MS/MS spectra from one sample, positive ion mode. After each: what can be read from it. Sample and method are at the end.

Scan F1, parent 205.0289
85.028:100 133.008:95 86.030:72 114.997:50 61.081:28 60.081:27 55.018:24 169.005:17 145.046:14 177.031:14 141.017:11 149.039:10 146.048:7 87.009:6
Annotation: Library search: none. No confident formula. Elutes at 118 s.

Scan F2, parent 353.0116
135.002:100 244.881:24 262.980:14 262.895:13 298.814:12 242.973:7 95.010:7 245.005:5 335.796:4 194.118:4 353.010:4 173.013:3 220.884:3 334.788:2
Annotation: Likely inorganic or metal-containing ion. (p = 0.80). Elutes at 119 s.

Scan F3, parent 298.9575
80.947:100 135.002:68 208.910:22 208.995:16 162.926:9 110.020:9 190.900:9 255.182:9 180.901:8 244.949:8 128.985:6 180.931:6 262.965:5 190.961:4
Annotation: Likely inorganic or metal-containing ion. (p = 0.80). Elutes at 120 s.

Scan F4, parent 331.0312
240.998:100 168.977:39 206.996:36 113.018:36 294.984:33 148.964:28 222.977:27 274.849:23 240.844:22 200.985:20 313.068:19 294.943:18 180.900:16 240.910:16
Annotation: Likely inorganic or metal-containing ion. (p = 0.65). Elutes at 121 s.

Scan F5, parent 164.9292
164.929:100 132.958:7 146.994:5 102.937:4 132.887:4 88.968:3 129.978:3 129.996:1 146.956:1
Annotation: Likely inorganic or metal-containing ion. (p = 0.65). Elutes at 131 s.

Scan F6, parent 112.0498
112.051:100[C4H6N3O+ precursor] 95.024:55[C4H3N2O+ (NH3 lost)] 94.041:26 52.018:24[C3H2N+ (CH4N2O lost)] 69.045:18[C3H5N2+ (HNCO lost)] 95.058:17 66.985:13 82.067:4 95.101:1
Annotation: Likely Cytosine, N=c1ccnc(O)[nH]1 (C4H5N3O, [M+H]+). Class: Diazines. (p = 0.86). Elutes at 131 s.
Candidates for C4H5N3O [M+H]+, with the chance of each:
Cytosine, N=c1ccnc(O)[nH]1, p=86%
not listed, p=14%

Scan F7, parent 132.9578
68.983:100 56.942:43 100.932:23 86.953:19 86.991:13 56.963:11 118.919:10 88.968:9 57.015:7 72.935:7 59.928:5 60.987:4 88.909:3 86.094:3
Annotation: Likely inorganic or metal-containing ion. (p = 0.80). Elutes at 133 s.

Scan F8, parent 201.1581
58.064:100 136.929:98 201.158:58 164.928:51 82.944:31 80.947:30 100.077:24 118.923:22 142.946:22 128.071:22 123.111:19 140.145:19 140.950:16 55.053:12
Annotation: Ion C10H21N2O2+, likely [M+H]+ of C10H20N2O2; structure open. Some main peaks are unassigned, so the spectrum may be mixed. Elutes at 137 s.

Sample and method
Organism: Mus musculus
Instrument: 6545 Q-TOF LC/MS
Preparation in this study: BALF extracted with chloroform-methanol-water (1:3:1); Agilent 6545 Q-TOF, Poroshell 120 SB-C18 reversed-phase column, positive ESI mode, MS1 threshold 1E4, MS2 1E3.
Extract: chloroform-methanol-water (1:3:1)
Treatment: ARDS, engineered EVs (IL10)
Latitude and longitude as deposited: 40.00 N, 83.02 W
Health: ARDS
Material: bronchoalveolar lavage fluid
Data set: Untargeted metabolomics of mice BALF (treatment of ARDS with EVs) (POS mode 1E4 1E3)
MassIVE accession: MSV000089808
